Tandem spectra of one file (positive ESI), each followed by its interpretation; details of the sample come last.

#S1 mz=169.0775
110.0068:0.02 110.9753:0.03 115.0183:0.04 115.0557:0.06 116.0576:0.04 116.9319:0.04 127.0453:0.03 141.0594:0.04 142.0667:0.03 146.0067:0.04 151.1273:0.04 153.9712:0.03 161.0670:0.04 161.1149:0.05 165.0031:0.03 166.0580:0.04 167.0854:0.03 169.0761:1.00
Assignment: Tentative composition C11H9N2+. A better scan would help confirm this. Retention time: 3.0 min.

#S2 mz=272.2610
100.0749:0.16 [C5H10NO+ (loss of C11H24O)] 118.0862:0.03 119.9447:0.04 128.9594:0.04 131.0014:0.05 132.0422:0.04 176.9909:0.03 188.0428:0.04 224.2379:0.03 225.2389:0.03 226.9716:0.03 227.2235:0.03 251.2980:0.03 254.2475:0.98 [C16H32NO+ (loss of H2O)] 255.2500:0.27 256.2533:0.05 259.0645:0.03 272.2585:1.00 [precursor]
Assignment: C16H34NO2+; most likely C16H33NO2 as [M+H]+. No structure assigned. A better scan would help confirm this. Retention time: 7.3 min.

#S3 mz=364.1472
105.9988:0.12 118.0645:0.12 [C8H8N+] 217.1998:0.12 219.0910:0.96 [C15H11N2+ (loss of C9H7NO)] 220.0980:0.16 226.9146:0.12 247.0862:1.00 [C16H11N2O+ (loss of C8H7N)] 248.0952:0.25 255.0473:0.12 298.9946:0.12 332.0324:0.13 335.1402:0.11 336.1480:0.37 [C23H18N3+ (loss of CO)] 337.1555:0.28 338.1381:0.11 351.0232:0.11 362.1885:0.11 364.1422:0.29 [precursor]
Assignment: Tentative composition C24H18N3O+. Retention time: 7.8 min.
Structure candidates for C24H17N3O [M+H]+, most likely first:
  0.20 Trisindoline, O=C1Nc2ccccc2C1(c1c[nH]c2ccccc12)c1c[nH]c2ccccc12
  0.04 O=C1c2ccccc2NC1(c1c[nH]c2ccccc12)c1c[nH]c2ccccc12
  0.03 Cc1ccc(-n2cc(-c3ccccn3)cc(-c3ccccc3C#N)c2=O)cc1
  0.73 something else

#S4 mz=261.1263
98.0627:0.03 107.0492:0.32 [C7H7O+ (loss of C7H10N2O2)] 108.0526:0.04 113.0688:0.04 [C5H9N2O+ (loss of C9H8O2)] 127.0484:0.02 [C5H7N2O2+ (loss of C9H10O)] 136.0749:0.40 [C8H10NO+ (loss of C6H7NO2)] 137.0791:0.08 147.0444:0.03 [C9H7O2+ (loss of C5H10N2O)] 153.0654:0.07 [C7H9N2O2+ (loss of C7H8O)] 154.0735:0.12 155.0797:0.13 [C7H11N2O2+ (loss of C7H6O)] 156.0828:0.03 181.1586:0.02 188.1071:0.04 [C12H14NO+ (loss of C2H3NO2)] 219.1070:0.07 233.1286:0.06 [C13H17N2O2+ (loss of CO)] 234.1291:0.03 261.1231:1.00 [precursor]
Assignment: [M+H]+ of C14H16N2O3; probably cyclo(tyrosyl-prolyl), O=C1NC(Cc2ccc(O)cc2)C(=O)N2CCCC12 or a near isomer. Retention time: 1.9 min.
Structure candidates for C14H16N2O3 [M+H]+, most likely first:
  0.81 cyclo(tyrosyl-prolyl), O=C1NC(Cc2ccc(O)cc2)C(=O)N2CCCC12
  0.19 something else

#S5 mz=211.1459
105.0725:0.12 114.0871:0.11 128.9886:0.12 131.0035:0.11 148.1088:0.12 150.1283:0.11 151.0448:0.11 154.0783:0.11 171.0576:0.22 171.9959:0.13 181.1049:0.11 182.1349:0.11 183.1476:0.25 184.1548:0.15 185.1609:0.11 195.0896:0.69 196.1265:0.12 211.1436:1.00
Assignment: Tentative composition C11H19N2O2+. Much of the strong signal is not assigned to this ion. Retention time: 3.5 min.

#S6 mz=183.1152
96.0441:0.07 [C5H6NO+ (loss of C4H9NO)] 97.0395:0.08 [C4H5N2O+ (loss of C5H10O)] 97.9700:0.07 99.0514:0.06 112.0627:0.14 115.9375:0.08 123.0794:0.07 [C8H11O+ (loss of CH4N2O)] 127.0767:0.08 [C7H11O2+ (loss of C2H4N2)] 127.1226:0.27 [C7H15N2+ (loss of C2O2)] 133.9906:0.07 137.9028:0.08 142.9590:0.07 154.0798:0.06 155.1170:1.00 [C8H15N2O+ (loss of CO)] 159.9636:0.08 163.9362:0.06 168.0721:0.07 183.1113:0.24
Assignment: C9H15N2O2+; most likely C9H14N2O2 as [M+H]+. No structure assigned. A better scan would help confirm this. Retention time: 3.0 min.
Structure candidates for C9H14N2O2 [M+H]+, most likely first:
  0.22 Cyclo(dehydroala-Leu), C=C1NC(=O)C(CC(C)C)NC1=O
  0.04 Brevibactin B, CC=C1NC(=O)C(C(C)C)NC1=O
  0.74 something else

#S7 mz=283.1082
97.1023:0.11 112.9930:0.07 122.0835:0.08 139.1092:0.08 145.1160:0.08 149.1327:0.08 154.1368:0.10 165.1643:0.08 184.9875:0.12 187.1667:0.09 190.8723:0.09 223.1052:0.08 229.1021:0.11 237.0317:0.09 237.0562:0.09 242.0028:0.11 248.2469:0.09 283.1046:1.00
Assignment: Composition C14H16N2NaO3+; not identified further. This ion alone may not settle the call. Retention time: 1.9 min.

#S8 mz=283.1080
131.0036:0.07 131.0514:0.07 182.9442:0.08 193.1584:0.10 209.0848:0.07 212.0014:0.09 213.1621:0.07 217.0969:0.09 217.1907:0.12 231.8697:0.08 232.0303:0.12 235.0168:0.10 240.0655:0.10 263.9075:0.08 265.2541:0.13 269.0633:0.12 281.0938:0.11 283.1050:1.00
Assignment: Tentative composition C14H16N2NaO3+. This ion alone may not settle the call. Retention time: 1.8 min.

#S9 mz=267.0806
92.0568:0.03 109.1031:0.02 131.0854:0.02 [C10H11+ (loss of H5N2NaO3S)] 135.0547:0.02 [C7H7N2O+ (loss of C3H9NaO2S)] 176.0550:0.03 188.0724:0.03 192.0948:0.02 195.0214:0.03 201.0115:0.03 203.0775:0.28 [C9H12N2NaO2+ (loss of CH4OS)] 204.0837:0.04 208.0844:0.02 221.0890:0.03 [C9H14N2NaO3+ (loss of CH2S)] 225.9379:0.02 244.0844:0.03 252.0538:0.02 265.0773:0.11 267.0773:1.00 [precursor]
Assignment: Tentative composition C10H16N2NaO3S+. A better scan would help confirm this. Retention time: 0.7 min.
Structure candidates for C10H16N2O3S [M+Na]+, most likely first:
  0.22 Cyclo(L-Pro-OMet), C[S+]([O-])CCC1NC(=O)C2CCCN2C1=O
  0.78 something else

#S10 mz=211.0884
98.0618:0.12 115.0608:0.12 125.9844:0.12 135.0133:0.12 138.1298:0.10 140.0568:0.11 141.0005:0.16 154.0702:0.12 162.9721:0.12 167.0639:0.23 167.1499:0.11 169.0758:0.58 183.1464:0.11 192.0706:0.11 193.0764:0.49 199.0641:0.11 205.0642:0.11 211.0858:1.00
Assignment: Composition C13H11N2O+; not identified further. A better scan would help confirm this. Retention time: 6.2 min.

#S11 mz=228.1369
113.1075:0.22 [C6H13N2+ (loss of C4H5NO3)] 114.1088:0.07 132.0579:0.06 141.1004:0.35 [C7H13N2O+ (loss of C3H5NO2)] 142.1062:0.06 145.9312:0.12 163.9403:0.16 167.0236:0.07 168.1263:0.06 169.0959:0.28 [C8H13N2O2+ (loss of C2H5NO)] 174.1243:0.07 [C7H16N3O2+ (loss of C3H2O)] 178.1256:0.08 179.0485:0.06 183.1047:0.07 185.0091:0.06 211.0287:0.07 211.1070:1.00 [C10H15N2O3+ (loss of NH3)] 212.1083:0.13
Assignment: C10H18N3O3+; most likely C10H17N3O3 as [M+H]+. No structure assigned. Likely class: Carboxylic acids and derivatives. A better scan would help confirm this. Retention time: 0.9 min.
Structure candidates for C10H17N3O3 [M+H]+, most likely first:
  0.18 CC(C)CC1NC(=O)C(CC(N)=O)NC1=O
  0.07 Cordycedipeptide A, CCC(C)C1NC(=O)C(CC(N)=O)NC1=O
  0.75 something else

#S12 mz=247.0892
98.9763:0.01 102.0306:0.01 116.0502:0.01 [C8H6N+ (loss of C8H5NO)] 130.0286:0.06 130.9330:0.01 134.0576:0.01 142.0517:0.02 143.0568:0.03 144.0476:0.04 165.0696:0.04 [C13H9+ (loss of C3H2N2O)] 166.0735:0.02 190.0670:0.03 192.0846:0.03 218.0833:0.05 219.0901:0.23 [C15H11N2+ (loss of CO)] 220.0751:0.06 [C15H10NO+ (loss of HCN)] 220.0958:0.03 247.0867:1.00 [precursor]
Assignment: C16H11N2O+; most likely C16H10N2O as [M+H]+. No structure assigned. Retention time: 6.5 min.

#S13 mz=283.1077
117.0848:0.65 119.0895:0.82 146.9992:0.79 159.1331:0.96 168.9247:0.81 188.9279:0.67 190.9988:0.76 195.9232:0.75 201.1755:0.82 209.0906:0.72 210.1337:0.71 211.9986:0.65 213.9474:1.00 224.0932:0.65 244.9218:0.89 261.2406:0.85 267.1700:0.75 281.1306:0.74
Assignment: Composition C14H16N2NaO3+; not identified further. This ion alone may not settle the call. Much of the strong signal is not assigned to this ion. Retention time: 1.9 min.

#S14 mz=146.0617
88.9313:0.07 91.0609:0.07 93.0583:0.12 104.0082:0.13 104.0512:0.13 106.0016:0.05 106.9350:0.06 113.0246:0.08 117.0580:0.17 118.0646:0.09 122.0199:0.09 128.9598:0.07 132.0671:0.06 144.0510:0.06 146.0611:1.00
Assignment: Composition C9H8NO+; not identified further. A better scan would help confirm this. Retention time: 1.5 min.

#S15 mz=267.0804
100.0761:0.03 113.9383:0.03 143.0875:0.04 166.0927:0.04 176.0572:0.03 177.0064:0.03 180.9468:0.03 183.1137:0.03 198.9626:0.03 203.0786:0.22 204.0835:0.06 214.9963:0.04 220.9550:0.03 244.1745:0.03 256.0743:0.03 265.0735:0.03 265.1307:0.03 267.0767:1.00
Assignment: Tentative composition C10H16N2NaO3S+. A better scan would help confirm this. Retention time: 0.7 min.

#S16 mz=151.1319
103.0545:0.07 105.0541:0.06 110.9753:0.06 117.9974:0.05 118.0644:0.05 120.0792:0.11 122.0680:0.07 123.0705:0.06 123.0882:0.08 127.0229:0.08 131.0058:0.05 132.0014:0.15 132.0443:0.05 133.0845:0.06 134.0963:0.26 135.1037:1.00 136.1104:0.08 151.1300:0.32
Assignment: Unassigned. Retention time: 1.4 min.

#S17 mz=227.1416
114.0556:0.07 [C5H8NO2+ (loss of C6H11NO)] 114.0923:0.04 [C6H12NO+ (loss of C5H7NO2)] 125.0710:0.18 [C6H9N2O+ (loss of C5H10O2)] 135.9443:0.02 136.1124:0.07 [C9H14N+ (loss of C2H5NO3)] 153.0632:0.03 153.1021:0.05 [C8H13N2O+ (loss of C3H6O2)] 153.1437:0.03 154.1211:0.02 [C9H16NO+ (loss of C2H3NO2)] 167.0802:0.02 [C8H11N2O2+ (loss of C3H8O)] 170.0690:0.04 179.1130:0.04 181.0962:0.22 [C9H13N2O2+ (loss of C2H6O)] 181.9521:0.02 182.1039:0.02 199.1443:0.06 [C10H19N2O2+ (loss of CO)] 209.1289:0.02 [C11H17N2O2+ (loss of H2O)] 227.1386:1.00 [precursor]
Assignment: C11H19N2O3+; most likely C11H18N2O3 as [M+H]+. No structure assigned. A better scan would help confirm this. Retention time: 2.4 min.

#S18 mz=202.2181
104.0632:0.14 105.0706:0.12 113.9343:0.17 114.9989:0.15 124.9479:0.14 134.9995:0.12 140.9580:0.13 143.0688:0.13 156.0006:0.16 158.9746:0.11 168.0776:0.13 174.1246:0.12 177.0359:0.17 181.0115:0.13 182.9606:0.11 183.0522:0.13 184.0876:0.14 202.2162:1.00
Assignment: Tentative composition C12H28NO+. A better scan would help confirm this. Much of the strong signal is not assigned to this ion. Retention time: 6.0 min.

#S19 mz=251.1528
93.0697:0.03 [C7H9+ (loss of C5H10N4O2)] 95.0607:0.03 [C5H7N2+ (loss of C7H12N2O2)] 97.0179:0.03 110.0711:0.37 [C5H8N3+ (loss of C7H11NO2)] 131.0034:0.03 133.0624:0.03 135.0755:0.06 136.0616:0.05 147.1004:0.03 161.1054:0.06 [C10H13N2+ (loss of C2H6N2O2)] 166.0611:0.15 [C7H8N3O2+ (loss of C5H11N)] 178.1345:0.10 [C10H16N3+ (loss of C2H3NO2)] 203.9454:0.03 205.1475:0.05 223.1537:0.19 [C11H19N4O+ (loss of CO)] 234.1208:0.05 [C12H16N3O2+ (loss of NH3)] 245.0243:0.04 251.1501:1.00 [precursor]
Assignment: Tentative composition C12H19N4O2+. Likely class: Carboxylic acids and derivatives. Retention time: 0.6 min.
Structure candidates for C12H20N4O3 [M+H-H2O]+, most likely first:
  0.30 Histidinyl-Isoleucine, CCC(C)C(NC(=O)C(N)Cc1c[nH]cn1)C(=O)O
  0.05 Histidinyl-Leucine, CC(C)CC(NC(=O)C(N)Cc1c[nH]cn1)C(=O)O
  0.65 something else

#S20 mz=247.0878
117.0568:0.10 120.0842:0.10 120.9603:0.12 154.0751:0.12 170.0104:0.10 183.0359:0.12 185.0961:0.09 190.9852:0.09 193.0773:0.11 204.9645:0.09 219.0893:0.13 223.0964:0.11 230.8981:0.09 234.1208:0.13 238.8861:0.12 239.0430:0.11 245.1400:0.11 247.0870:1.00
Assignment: Tentative composition C16H11N2O+. A better scan would help confirm this. Retention time: 6.5 min.

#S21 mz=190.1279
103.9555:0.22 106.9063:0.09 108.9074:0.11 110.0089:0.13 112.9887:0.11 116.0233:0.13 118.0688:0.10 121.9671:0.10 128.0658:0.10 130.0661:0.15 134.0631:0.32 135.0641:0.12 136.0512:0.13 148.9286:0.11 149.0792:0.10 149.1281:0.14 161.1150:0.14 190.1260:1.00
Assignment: Tentative composition C9H20NOS+. A better scan would help confirm this. Much of the strong signal is not assigned to this ion. Retention time: 5.4 min.

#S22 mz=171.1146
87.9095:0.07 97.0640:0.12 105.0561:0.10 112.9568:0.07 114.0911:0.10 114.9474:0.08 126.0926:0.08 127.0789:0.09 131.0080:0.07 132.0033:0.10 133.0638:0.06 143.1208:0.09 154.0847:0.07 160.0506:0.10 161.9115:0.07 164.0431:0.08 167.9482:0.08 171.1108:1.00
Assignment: Tentative composition C8H15N2O2+. A better scan would help confirm this. Retention time: 1.2 min.

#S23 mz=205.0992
103.0537:0.18 [C8H7+ (loss of C3H6N2O2)] 114.0404:0.32 115.0510:0.11 [C4H7N2O2+ (loss of C7H6)] 118.0622:0.12 120.0807:1.00 [C8H10N+ (loss of C3H3NO2)] 121.0834:0.28 131.0467:0.14 131.0691:0.11 133.0776:0.17 [C8H9N2+ (loss of C3H4O2)] 145.9273:0.12 148.0757:0.24 [C9H10NO+ (loss of C2H3NO)] 149.0402:0.13 160.0777:0.16 177.1025:0.30 [C10H13N2O+ (loss of CO)] 178.1039:0.12 179.0058:0.13 188.0697:0.18 [C11H10NO2+ (loss of NH3)] 205.0959:0.42 [precursor]
Assignment: Composition C11H13N2O2+; not identified further. Retention time: 1.7 min.
Structure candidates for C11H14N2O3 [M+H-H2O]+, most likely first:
  0.30 Glycyl-phenylalanine, NCC(=O)NC(Cc1ccccc1)C(=O)O
  0.70 something else

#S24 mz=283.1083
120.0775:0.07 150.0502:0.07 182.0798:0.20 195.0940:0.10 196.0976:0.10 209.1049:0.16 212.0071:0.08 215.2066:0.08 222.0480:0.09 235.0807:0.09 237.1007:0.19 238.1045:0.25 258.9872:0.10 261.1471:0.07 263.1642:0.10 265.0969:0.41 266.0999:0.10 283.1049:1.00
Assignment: C16H15N2O3+; most likely C16H14N2O3 as [M+H]+. No structure assigned. Retention time: 3.0 min.

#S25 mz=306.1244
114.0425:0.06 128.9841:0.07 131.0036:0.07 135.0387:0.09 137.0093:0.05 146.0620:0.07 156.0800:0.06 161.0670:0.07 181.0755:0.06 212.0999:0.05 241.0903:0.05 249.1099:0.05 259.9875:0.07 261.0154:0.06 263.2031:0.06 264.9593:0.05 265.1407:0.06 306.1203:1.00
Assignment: Composition C16H17N3NaO2+; not identified further. This ion alone may not settle the call. Retention time: 4.0 min.

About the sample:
Sample origin: Fusobacterium nucleatum
Acquired on: maXis
This injection: material: biofilm extract
Project: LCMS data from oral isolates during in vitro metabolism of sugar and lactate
Keywords: oral bacteria
Repository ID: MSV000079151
